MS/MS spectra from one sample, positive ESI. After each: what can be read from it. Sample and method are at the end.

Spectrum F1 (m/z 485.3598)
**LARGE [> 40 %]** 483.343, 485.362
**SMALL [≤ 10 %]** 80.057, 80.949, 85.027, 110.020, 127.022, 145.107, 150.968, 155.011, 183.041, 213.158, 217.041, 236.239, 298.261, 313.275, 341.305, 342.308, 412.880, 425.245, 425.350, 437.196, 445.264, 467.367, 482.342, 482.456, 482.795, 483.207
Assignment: Ranked ion formulas (unconfirmed): C26H49N2O6+ (39% of fragment height). Retention time: 10.6 min.

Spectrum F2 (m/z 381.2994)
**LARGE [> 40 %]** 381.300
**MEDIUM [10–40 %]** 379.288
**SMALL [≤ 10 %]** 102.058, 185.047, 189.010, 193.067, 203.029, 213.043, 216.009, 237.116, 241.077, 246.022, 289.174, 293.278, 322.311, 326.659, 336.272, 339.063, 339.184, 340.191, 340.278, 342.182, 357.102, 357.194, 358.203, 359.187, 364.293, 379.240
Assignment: Ion formula probably C21H42NaO4+. A better scan would help confirm this. Retention time: 10.6 min.

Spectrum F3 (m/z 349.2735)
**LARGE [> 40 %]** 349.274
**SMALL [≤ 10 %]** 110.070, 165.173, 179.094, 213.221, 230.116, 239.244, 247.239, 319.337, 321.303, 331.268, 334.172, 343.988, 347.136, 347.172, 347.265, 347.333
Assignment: Ion formula probably C22H37O3+. A better scan would help confirm this. Retention time: 10.6 min.

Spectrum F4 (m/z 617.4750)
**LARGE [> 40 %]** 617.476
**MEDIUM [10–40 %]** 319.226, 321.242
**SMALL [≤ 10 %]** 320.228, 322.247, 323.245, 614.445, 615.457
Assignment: Likely formula C36H66O6 ([M+Na]+, ion C36H66NaO6+). Retention time: 10.7 min.
Peak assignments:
- m/z 617.476 precursor
- m/z 319.226 C18H32NaO3+

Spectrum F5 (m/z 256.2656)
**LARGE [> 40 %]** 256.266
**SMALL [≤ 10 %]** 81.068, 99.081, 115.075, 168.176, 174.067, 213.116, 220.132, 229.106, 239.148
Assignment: Ion formula probably C16H34NO+. A better scan would help confirm this. Retention time: 10.7 min.

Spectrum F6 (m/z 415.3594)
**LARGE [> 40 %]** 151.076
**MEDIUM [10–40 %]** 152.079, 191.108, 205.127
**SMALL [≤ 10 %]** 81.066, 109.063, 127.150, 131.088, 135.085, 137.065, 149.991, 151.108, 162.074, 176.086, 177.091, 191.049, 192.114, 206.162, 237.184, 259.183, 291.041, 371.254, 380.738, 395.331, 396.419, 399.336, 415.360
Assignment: Ion formula probably C28H47O2+. A better scan would help confirm this. Retention time: 10.7 min.
Peak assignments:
- m/z 415.360 precursor
- m/z 191.108 C12H15O2+
- m/z 151.076 C9H11O2+
Chance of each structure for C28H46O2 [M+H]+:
- CC(=CCCC1(C)CCc2cc(O)c(C)c(C)c2O1)CCCC(C)CCCC(C)C, p=0.11
- CC(=CCCC(C)CCCC1(C)CCc2cc(O)c(C)c(C)c2O1)CCCC(C)C, p=0.09
- CC(C)=CCCC(C)CCCC(C)CCCC1(C)CCc2cc(O)c(C)c(C)c2O1, p=0.08
- CC(C)=CCCC(C)CCCC(C)CCCC1(C)CCc2c(C)c(O)cc(C)c2O1, p=0.07
- CC(=CCCC(C)CCCC1(C)CCc2c(C)c(O)cc(C)c2O1)CCCC(C)C, p=0.04
- none of these, p=0.61

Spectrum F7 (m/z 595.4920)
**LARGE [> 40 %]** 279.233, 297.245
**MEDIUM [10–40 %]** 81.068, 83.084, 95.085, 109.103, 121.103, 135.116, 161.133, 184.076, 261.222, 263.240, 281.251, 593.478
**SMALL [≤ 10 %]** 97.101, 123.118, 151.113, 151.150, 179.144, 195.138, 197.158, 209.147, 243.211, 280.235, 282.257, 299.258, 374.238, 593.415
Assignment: Likely formula C36H66O6 ([M+H]+, ion C36H67O6+). Retention time: 10.7 min.
Peak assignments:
- m/z 299.258 C18H35O3+
- m/z 297.245 C18H33O3+
- m/z 279.233 C18H31O2+
- m/z 261.222 C18H29O+
- m/z 243.211 C18H27+
- m/z 195.138 C12H19O2+
- m/z 179.144 C12H19O+
- m/z 161.133 C12H17+
- m/z 151.150 C11H19+
- m/z 135.116 C10H15+
- m/z 123.118 C9H15+
- m/z 97.101 C7H13+
Chance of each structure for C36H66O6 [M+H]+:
- CCCCCCC(O)CC1OC1CCCCCCCC(=O)OC(CC=CCCCCCCCC(=O)O)CCCCCC, p=0.07
- none of these, p=0.93

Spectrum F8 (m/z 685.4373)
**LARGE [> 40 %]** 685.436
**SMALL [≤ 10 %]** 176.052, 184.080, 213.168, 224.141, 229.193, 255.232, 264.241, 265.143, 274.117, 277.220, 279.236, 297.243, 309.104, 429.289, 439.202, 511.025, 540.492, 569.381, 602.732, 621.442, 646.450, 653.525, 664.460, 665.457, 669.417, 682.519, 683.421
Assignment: Ion formula probably C42H63NaO4P+. Another ion of the same compound would help confirm this. Retention time: 10.8 min.

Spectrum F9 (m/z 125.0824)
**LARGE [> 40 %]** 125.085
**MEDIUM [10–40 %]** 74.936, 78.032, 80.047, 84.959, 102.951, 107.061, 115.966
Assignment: Ion formula probably C5H9N4+. A better scan would help confirm this. Retention time: 10.9 min.

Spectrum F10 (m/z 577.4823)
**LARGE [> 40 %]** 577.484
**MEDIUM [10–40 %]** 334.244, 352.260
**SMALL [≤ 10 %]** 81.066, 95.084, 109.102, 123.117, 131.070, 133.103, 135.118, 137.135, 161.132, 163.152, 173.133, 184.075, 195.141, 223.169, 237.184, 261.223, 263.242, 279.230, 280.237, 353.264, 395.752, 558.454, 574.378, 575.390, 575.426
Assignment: Ion formula probably C36H65O5+. A better scan would help confirm this. Retention time: 10.9 min.

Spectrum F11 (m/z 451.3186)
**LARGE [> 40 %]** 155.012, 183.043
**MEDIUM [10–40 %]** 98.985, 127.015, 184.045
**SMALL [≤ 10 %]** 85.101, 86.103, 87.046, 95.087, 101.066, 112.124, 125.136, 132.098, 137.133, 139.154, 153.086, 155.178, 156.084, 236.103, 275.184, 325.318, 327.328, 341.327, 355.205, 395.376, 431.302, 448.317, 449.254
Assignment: Ranked ion formulas (unconfirmed): C23H48O6P+ (46% of fragment height). By mass alone: 95.087 C7H11+, 85.101 C6H13+. Retention time: 11.0 min.

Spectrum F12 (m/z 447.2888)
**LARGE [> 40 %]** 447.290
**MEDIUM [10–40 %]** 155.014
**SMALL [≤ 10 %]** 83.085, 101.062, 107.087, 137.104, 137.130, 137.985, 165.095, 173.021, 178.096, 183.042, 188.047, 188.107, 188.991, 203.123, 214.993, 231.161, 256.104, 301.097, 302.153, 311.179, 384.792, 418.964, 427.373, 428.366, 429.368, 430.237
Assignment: Ion formula probably C28H40NaO3+. Another ion of the same compound would help confirm this. Retention time: 11.2 min.

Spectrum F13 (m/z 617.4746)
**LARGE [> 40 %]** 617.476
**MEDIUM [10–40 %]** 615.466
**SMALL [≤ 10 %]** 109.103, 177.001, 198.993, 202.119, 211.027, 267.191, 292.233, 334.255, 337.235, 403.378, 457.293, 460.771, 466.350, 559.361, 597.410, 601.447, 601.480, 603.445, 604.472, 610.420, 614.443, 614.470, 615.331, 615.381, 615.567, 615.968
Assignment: Ion formula probably C36H66NaO6+. A better scan would help confirm this. Retention time: 11.2 min.

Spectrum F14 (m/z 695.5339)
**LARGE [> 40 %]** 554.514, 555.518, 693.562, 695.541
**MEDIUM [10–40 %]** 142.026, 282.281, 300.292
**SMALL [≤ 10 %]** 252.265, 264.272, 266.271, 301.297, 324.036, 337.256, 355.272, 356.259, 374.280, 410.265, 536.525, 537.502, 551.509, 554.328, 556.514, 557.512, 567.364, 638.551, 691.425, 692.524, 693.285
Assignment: Reads as inorganic or metal-containing ion. A better scan would help confirm this. Retention time: 11.3 min.

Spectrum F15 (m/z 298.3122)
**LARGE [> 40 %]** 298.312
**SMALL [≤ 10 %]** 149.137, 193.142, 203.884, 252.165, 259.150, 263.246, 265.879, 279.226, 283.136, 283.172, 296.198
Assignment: Ion formula probably C19H40NO+. Retention time: 11.3 min.

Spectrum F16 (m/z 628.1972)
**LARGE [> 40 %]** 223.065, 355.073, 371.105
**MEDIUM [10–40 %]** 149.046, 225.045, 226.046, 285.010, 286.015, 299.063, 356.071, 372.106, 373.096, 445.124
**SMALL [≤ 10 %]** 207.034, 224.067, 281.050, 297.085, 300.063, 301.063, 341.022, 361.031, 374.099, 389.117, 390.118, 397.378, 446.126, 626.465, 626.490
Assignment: Reads as siloxane background ion. Retention time: 11.4 min.

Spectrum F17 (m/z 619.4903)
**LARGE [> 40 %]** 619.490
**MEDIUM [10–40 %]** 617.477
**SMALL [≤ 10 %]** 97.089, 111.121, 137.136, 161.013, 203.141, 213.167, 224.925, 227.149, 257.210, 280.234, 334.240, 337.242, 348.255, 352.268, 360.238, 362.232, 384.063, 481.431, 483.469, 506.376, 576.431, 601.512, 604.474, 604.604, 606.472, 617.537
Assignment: Ion formula probably C36H68NaO6+. A better scan would help confirm this. Retention time: 11.5 min.

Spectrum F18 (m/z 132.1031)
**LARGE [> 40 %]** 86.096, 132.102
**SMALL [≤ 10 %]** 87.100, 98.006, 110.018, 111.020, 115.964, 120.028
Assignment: Likely formula C6H13NO2 ([M+H]+, ion C6H14NO2+). Likely class: Carboxylic acids and derivatives. A better scan would help confirm this. Retention time: 11.5 min.
Peak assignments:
- m/z 132.102 precursor
- m/z 86.096 C5H12N+ loss of CH2O2
Chance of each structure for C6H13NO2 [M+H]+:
- Leucine, CC(C)CC(N)C(=O)O, p=0.43
- Isoleucine, CCC(C)C(N)C(=O)O, p=0.06
- none of these, p=0.51

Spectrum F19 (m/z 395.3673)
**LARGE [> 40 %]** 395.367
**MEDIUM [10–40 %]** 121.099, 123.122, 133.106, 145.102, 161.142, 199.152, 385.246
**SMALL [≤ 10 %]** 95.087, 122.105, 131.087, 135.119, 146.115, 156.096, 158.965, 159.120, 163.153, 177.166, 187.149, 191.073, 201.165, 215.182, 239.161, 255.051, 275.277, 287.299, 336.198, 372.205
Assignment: Ion formula probably C29H47+. A better scan would help confirm this. Retention time: 11.5 min.

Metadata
Sample origin: Mus musculus
Acquired on: maXis
Preparation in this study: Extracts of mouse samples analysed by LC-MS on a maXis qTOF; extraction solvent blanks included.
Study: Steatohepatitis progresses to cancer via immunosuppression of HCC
Keywords: HCC, NAFLD, NASH
